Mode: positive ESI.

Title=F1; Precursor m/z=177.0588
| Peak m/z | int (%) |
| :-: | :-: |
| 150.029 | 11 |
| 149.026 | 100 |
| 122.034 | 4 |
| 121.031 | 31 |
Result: Ranked ion formulas (unconfirmed): C7H13O3S+ (63% of fragment height). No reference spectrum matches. Elutes at 6.7 min.

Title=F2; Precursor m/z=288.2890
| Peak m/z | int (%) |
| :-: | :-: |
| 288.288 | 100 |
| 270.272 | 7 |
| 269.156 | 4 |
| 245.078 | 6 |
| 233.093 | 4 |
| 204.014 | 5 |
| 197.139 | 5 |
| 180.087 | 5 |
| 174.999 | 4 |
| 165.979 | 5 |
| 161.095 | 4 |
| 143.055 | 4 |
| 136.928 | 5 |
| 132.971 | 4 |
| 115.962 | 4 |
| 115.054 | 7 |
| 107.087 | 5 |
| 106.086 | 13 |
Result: Ion formula probably C17H38NO2+. Elutes at 7.3 min.

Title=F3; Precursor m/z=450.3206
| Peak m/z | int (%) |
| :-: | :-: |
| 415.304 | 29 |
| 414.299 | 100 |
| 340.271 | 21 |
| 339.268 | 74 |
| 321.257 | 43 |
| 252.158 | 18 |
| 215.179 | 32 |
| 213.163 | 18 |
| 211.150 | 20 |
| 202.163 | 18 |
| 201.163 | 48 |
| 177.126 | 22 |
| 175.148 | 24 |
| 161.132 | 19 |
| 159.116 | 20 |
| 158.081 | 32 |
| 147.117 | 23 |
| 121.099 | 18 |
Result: [M+H]+ of C26H43NO5; best candidate, uncertain: Glycoursodeoxycholic acid, CC(CCC(=O)NCC(=O)O)C1CCC2C3C(O)CC4CC(O)CCC4(C)C3CCC12C. Class: Steroids and steroid derivatives. (p = 0.68). Elutes at 7.0 min.
Candidates for C26H43NO5 [M+H]+, with the chance of each: Glycoursodeoxycholic acid, CC(CCC(=O)NCC(=O)O)C1CCC2C3C(O)CC4CC(O)CCC4(C)C3CCC12C (0.68); glycodeoxycholic acid, CC(CCC(=O)NCC(=O)O)C1CCC2C3CCC4CC(O)CCC4(C)C3CC(O)C12C (0.03); not listed (0.29)
Peak formulas, by exact mass: 414.299: C26H40NO3+ (loss of 2 H2O); 339.268: C24H35O+; 321.257: C24H33+; 252.158: C14H22NO3+; 215.179: C16H23+; 213.163: C16H21+; 201.163: C15H21+; 177.126: C12H17O+; 175.148: C13H19+; 161.132: C12H17+; 159.116: C12H15+; 158.081: C7H12NO3+; 147.117: C11H15+

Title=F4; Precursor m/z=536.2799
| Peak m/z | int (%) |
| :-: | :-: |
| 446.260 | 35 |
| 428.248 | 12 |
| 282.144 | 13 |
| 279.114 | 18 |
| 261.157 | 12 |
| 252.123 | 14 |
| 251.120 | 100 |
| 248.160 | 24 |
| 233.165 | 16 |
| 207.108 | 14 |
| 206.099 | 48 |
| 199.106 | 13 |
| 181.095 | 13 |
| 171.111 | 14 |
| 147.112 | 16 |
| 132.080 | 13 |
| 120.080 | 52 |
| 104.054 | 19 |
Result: Fragments with one fitting formula: 147.112 C6H15N2O2+, 132.080 C9H10N+. Formula: undetermined. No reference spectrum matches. Elutes at 4.7 min.

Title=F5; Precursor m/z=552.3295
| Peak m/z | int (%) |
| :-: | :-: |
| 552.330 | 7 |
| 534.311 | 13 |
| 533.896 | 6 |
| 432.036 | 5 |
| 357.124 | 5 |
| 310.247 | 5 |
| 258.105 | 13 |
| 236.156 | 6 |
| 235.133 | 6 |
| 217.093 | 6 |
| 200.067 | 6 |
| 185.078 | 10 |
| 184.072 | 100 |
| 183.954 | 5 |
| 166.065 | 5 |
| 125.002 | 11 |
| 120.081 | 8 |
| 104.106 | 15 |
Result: A weak lead: LPC 18:2;O2, C26H50NO9P, [M+H]+. (p = 0.78). Elutes at 6.3 min.
Peak formulas, by exact mass: 552.330: precursor; 235.133: C14H19O3+; 200.067: C5H15NO5P+; 184.072: C5H15NO4P+; 166.065: C12H8N+; 120.081: C8H10N+; 104.106: C5H14NO+

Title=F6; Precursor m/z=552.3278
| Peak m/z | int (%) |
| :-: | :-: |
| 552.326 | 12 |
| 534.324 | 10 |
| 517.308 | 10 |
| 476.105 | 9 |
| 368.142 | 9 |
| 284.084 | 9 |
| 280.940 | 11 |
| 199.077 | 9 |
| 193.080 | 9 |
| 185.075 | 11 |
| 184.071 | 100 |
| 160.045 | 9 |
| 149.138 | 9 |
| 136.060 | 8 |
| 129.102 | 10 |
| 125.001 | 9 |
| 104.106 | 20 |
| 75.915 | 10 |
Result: Ion formula probably C26H51NO9P+. (p = 0.79). Elutes at 6.5 min.
Peak formulas, by exact mass: 552.326: precursor; 184.071: C5H15NO4P+; 136.060: C4H10NO4+; 125.001: C2H6O4P+; 104.106: C5H14NO+

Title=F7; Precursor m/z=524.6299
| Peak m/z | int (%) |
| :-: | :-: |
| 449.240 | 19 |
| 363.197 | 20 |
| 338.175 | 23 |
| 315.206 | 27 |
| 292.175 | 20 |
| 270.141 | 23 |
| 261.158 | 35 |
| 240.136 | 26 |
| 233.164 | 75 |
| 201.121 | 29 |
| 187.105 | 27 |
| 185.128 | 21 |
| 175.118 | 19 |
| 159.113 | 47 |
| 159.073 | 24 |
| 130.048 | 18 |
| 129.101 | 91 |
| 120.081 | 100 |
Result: Fragments with one fitting formula: 120.081 C8H10N+. Commonly read as 120.081 (phenylalanine immonium), though other structures fit. Formula: undetermined. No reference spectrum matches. Elutes at 4.4 min.

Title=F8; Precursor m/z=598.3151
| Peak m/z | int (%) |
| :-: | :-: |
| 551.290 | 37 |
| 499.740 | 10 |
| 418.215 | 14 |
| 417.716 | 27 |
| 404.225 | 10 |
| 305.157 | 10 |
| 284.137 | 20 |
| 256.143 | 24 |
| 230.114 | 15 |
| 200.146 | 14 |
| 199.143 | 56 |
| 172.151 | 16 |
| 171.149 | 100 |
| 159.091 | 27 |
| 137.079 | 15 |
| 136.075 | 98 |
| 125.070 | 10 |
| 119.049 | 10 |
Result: Formula: undetermined. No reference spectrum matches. Elutes at 4.7 min.

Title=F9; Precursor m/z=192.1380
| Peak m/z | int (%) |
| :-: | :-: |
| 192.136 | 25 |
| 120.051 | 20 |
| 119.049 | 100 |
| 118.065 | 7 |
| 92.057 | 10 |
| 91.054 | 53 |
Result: The ion is C12H18NO+. This scan alone may not settle the call. (p = 0.98). Elutes at 5.9 min.
Peak formulas, by exact mass: 192.136: precursor; 119.049: C8H7O+ (loss of C4H11N); 118.065: C8H8N+ (loss of C4H10O); 91.054: C7H7+

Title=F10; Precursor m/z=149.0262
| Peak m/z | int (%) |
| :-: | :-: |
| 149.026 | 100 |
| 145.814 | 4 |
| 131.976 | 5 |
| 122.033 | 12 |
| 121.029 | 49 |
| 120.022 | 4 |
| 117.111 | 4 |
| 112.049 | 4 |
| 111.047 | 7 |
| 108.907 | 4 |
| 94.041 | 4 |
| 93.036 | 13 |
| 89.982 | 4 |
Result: Ion formula probably C5H9O3S+. This scan alone may not settle the call. Elutes at 6.7 min.

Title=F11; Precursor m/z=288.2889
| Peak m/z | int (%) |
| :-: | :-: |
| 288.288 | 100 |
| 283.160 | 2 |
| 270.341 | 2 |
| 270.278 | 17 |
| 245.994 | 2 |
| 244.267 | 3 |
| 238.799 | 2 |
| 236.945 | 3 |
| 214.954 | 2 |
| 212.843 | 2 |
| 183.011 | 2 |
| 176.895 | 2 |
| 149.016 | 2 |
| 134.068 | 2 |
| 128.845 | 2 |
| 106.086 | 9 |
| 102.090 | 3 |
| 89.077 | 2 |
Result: The ion is C17H38NO2+. Elutes at 7.4 min.

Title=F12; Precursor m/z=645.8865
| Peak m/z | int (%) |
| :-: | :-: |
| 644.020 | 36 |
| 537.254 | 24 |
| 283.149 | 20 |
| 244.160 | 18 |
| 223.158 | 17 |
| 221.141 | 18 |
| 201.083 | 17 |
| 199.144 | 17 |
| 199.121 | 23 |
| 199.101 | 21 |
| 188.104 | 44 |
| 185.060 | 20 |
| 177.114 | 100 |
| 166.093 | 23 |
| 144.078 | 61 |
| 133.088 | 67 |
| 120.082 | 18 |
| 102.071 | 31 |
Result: Fragments with one fitting formula: 120.082 C8H10N+. Commonly read as 120.082 (phenylalanine immonium), though other structures fit. Formula: undetermined. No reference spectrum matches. Elutes at 5.1 min.

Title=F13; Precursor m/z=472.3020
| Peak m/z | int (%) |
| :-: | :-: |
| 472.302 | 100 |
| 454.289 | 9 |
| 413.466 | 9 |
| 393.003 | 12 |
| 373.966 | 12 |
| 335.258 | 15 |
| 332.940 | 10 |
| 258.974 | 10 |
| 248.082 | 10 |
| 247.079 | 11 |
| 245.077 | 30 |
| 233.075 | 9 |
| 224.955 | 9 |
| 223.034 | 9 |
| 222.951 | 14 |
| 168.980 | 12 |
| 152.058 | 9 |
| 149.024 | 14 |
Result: The ion is C26H43NNaO5+. This scan alone may not settle the call. Elutes at 7.0 min.

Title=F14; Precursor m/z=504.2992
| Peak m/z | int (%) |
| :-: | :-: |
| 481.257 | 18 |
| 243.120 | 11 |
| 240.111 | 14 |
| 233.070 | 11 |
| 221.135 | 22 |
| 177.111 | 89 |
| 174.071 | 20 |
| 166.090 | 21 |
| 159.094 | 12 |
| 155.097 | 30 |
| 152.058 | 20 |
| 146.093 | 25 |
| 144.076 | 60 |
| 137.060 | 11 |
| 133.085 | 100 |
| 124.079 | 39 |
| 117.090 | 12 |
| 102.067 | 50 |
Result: C21H46NO12+; most likely C21H42O12 as [M+NH4]+. No structure assigned. This scan alone may not settle the call. (p = 0.80). Elutes at 5.3 min.
Candidates for C21H42O12 [M+NH4]+, with the chance of each: COC(=O)COCCOCCOCCOCCOCCOCCOCCOCCOCCO (0.25); O=C(O)CCOCCOCCOCCOCCOCCOCCOCCOCCOCCO (0.21); not listed (0.54)
Peak formulas, by exact mass: 177.111: C8H17O4+; 137.060: C8H9O2+; 133.085: C6H13O3+; 117.090: C6H13O2+

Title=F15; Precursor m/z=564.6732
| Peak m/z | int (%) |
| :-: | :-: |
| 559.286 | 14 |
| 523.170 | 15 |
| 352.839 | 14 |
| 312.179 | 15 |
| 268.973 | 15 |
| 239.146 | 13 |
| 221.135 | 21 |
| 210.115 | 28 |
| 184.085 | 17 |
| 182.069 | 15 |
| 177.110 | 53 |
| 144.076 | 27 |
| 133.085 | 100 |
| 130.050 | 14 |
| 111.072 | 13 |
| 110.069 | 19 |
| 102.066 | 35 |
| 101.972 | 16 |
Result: Fragments with one fitting formula: 130.050 C5H8NO3+. Formula: undetermined. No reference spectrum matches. Elutes at 5.5 min.

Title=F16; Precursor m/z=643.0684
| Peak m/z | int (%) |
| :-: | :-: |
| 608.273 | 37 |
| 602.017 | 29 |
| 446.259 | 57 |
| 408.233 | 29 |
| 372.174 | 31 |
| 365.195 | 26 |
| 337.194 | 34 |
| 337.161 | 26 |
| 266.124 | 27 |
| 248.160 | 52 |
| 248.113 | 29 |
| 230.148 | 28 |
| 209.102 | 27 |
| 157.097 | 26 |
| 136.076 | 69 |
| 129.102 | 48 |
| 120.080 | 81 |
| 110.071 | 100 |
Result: Formula: undetermined. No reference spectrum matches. Elutes at 5.5 min.

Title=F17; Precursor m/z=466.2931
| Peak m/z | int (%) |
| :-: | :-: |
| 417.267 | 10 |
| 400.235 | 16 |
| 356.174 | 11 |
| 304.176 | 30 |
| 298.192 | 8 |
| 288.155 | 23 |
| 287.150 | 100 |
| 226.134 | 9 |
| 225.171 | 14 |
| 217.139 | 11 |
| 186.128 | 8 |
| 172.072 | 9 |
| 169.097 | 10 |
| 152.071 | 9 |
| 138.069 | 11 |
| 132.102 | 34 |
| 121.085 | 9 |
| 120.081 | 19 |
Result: Fragments with one fitting formula: 152.071 C8H10NO2+, 120.081 C8H10N+. Commonly read as 120.081 (phenylalanine immonium), though other structures fit. Formula: undetermined. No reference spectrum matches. Elutes at 5.1 min.

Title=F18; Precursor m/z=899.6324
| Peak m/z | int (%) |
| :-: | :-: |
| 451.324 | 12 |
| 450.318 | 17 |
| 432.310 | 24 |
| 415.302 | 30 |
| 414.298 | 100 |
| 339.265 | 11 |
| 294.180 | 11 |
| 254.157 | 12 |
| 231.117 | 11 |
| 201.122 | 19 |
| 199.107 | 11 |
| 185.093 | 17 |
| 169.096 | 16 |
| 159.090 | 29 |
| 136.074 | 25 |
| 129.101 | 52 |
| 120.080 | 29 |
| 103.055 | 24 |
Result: Ion formula probably C52H87N2O10+. (p = 0.76). Elutes at 7.2 min.
Peak formulas, by exact mass: 451.324: C23H47O8+; 432.310: C26H42NO4+; 414.298: C26H40NO3+; 254.157: C10H24NO6+; 231.117: C18H15+; 201.122: C9H17N2O3+; 199.107: C9H15N2O3+; 185.093: C8H13N2O3+; 169.096: C8H13N2O2+; 159.090: C10H11N2+; 136.074: C8H10NO+; 120.080: C8H10N+; 103.055: C8H7+

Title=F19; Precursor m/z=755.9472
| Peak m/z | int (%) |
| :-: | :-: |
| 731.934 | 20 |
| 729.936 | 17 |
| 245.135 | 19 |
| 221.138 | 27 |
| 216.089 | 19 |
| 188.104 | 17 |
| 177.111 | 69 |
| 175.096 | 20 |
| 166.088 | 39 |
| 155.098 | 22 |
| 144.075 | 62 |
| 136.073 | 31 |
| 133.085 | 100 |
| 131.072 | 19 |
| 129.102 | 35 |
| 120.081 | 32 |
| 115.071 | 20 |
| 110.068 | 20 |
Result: Fragments with one fitting formula: 144.075 C5H10N3O2+, 120.081 C8H10N+. Commonly read as 120.081 (phenylalanine immonium), though other structures fit. Formula: undetermined. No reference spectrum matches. Elutes at 5.3 min.

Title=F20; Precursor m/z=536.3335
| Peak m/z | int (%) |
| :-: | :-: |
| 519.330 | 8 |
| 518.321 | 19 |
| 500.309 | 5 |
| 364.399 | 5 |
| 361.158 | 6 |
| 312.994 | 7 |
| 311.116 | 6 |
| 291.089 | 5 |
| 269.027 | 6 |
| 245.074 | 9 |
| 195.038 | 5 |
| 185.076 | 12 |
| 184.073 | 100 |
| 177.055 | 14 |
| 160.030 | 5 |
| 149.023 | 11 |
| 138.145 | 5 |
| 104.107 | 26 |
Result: C26H51NO8P+; most likely C26H50NO8P as [M+H]+. No structure assigned. Class: Glycerophospholipids. (p = 0.77). Elutes at 7.1 min.
Peak formulas, by exact mass: 518.321: C26H49NO7P+ (loss of H2O); 500.309: C26H47NO6P+ (loss of 2 H2O); 184.073: C5H15NO4P+; 177.055: C10H9O3+; 149.023: C8H5O3+; 104.107: C5H14NO+

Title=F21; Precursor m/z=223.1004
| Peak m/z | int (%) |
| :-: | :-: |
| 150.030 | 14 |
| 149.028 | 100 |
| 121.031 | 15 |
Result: Ranked ion formulas (unconfirmed): C9H19O4S+ (67% of fragment height). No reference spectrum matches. Elutes at 6.8 min.

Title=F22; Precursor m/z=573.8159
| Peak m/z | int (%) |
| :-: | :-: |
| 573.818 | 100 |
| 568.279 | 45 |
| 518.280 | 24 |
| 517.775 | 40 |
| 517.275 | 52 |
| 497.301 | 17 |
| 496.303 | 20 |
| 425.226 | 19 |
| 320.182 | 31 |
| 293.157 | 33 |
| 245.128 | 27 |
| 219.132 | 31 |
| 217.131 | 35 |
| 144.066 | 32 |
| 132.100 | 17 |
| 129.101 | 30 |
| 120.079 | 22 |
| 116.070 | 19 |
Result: Fragments with one fitting formula: 116.070 C5H10NO2+. Formula: undetermined. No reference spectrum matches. Elutes at 4.4 min.

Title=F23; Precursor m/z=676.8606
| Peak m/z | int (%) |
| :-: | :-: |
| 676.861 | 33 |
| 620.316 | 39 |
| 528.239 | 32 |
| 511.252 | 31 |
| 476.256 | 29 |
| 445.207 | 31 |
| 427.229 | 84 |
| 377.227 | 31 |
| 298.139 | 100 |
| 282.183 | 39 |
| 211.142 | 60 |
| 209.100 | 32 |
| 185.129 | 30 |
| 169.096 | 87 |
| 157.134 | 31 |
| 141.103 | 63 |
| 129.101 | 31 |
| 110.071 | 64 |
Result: Fragments with one fitting formula: 157.134 C8H17N2O+, 141.103 C7H13N2O+. Formula: undetermined. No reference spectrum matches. Elutes at 4.5 min.

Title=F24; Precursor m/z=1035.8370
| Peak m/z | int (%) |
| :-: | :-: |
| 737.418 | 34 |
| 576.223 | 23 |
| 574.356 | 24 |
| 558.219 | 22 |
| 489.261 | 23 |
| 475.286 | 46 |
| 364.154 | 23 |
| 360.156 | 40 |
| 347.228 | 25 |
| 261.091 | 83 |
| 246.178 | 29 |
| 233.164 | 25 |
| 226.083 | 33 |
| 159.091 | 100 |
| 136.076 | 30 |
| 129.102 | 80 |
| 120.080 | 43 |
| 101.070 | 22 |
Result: Fragments with one fitting formula: 120.080 C8H10N+, 101.070 C4H9N2O+. Commonly read as 120.080 (phenylalanine immonium), though other structures fit. Formula: undetermined. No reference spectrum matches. Elutes at 6.3 min.

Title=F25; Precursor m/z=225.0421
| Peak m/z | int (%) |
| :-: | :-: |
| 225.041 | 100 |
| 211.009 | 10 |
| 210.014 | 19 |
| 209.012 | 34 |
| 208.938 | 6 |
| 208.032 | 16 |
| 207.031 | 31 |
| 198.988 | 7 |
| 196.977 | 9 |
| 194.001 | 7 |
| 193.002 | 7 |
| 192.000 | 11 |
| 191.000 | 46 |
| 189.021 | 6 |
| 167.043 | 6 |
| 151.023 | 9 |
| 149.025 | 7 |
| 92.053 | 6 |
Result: Neutral losses: H2O to 207.031, CH5N to 194.001, 2 H2O to 189.021. Formula: undetermined. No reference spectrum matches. Elutes at 6.6 min.

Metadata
Species: Homo sapiens
Instrument: maXis
This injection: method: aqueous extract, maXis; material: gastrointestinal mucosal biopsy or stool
Project: Human dataset
